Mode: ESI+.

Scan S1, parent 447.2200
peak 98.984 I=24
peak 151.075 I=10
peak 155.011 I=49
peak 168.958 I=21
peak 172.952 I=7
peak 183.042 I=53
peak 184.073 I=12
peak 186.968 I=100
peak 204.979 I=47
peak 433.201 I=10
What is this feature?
Formula: undetermined. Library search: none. RT 7.9 min.

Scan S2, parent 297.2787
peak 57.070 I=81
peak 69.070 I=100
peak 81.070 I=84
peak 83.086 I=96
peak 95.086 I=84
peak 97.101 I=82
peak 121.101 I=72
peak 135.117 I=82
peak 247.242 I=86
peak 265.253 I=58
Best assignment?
A weak lead: FA 18:1 methyl ester, C19H36O2, [M+H]+. Estimated probability 0.65. RT 7.9 min.
Peak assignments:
57.070: C4H9+
69.070: C5H9+
81.070: C6H9+
83.086: C6H11+
95.086: C7H11+
97.101: C7H13+
121.101: C9H13+
135.117: C10H15+
247.242: C18H31+ loss of CH6O2
265.253: C18H33O+ loss of CH4O

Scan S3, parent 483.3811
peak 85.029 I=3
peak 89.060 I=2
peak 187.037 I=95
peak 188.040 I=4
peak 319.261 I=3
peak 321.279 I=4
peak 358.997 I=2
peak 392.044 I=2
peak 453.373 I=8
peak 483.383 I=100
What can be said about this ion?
Best ion formula, uncertain: C30H52NaO3+. This scan alone may not settle the call. Estimated probability 0.84. RT 7.9 min.
Ranked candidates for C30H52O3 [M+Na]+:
Protopanaxadiol, CC(C)=CCCC(C)(O)C1CCC2(C)C1C(O)CC1C3(C)CCC(O)C(C)(C)C3CCC12C 21%
other 79%
Peak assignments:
187.037: C9H8NaO3+
321.279: C21H37O2+
453.373: C29H50NaO2+ loss of CH2O
483.383: C30H52NaO3+ (precursor)

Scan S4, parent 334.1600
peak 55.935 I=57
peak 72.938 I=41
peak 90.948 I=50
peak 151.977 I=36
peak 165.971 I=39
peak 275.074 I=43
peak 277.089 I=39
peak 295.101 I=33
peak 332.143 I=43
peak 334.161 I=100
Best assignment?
Probably not a sample metabolite as such: iron adduct ion, FeC15H33NOCl+. Estimated probability 0.90. RT 7.9 min.

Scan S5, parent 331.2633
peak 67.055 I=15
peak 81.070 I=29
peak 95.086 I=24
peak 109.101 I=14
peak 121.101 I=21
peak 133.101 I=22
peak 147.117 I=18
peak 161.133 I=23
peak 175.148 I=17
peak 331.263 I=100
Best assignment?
A weak lead: FA 22:4;O, C22H36O3, [M+H-H2O]+. Estimated probability 0.84. RT 7.9 min.
Peak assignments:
67.055: C5H7+
81.070: C6H9+
95.086: C7H11+
109.101: C8H13+
121.101: C9H13+
133.101: C10H13+
147.117: C11H15+
161.133: C12H17+
175.148: C13H19+
331.263: C22H35O2+ (precursor)

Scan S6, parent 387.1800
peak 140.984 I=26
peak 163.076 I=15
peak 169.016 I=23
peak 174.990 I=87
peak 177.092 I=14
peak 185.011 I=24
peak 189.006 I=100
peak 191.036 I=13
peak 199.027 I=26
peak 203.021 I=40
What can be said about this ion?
Reads as metal adduct ion. This scan alone may not settle the call. Estimated probability 0.81. RT 7.9 min.

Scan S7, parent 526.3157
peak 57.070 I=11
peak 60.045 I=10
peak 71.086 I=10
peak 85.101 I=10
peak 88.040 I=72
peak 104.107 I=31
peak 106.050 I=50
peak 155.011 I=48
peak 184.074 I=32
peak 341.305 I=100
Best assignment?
A weak lead: LPS 18:0, C24H48NO9P, [M+H]+. Estimated probability 0.91. RT 7.9 min.
Peak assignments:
57.070: C4H9+
60.045: C2H6NO+
71.086: C5H11+
85.101: C6H13+
88.040: C3H6NO2+
104.107: C5H14NO+
106.050: C3H8NO3+
155.011: C3H8O5P+
184.074: C5H15NO4P+
341.305: C21H41O3+

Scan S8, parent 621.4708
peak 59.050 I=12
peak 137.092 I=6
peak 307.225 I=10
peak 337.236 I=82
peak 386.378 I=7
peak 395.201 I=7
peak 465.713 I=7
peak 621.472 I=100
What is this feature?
Best ion formula, uncertain: C35H66NaO7+. RT 7.9 min.
Peak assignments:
59.050: C3H7O+
307.225: C17H32NaO3+
337.236: C18H34NaO4+
621.472: C35H66NaO7+ (precursor)

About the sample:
Source: Mus musculus
Instrument: Q Exactive
Sample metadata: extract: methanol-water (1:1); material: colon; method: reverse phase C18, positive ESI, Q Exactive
Project: ABX 3D Mouse Plates 1-16
MassIVE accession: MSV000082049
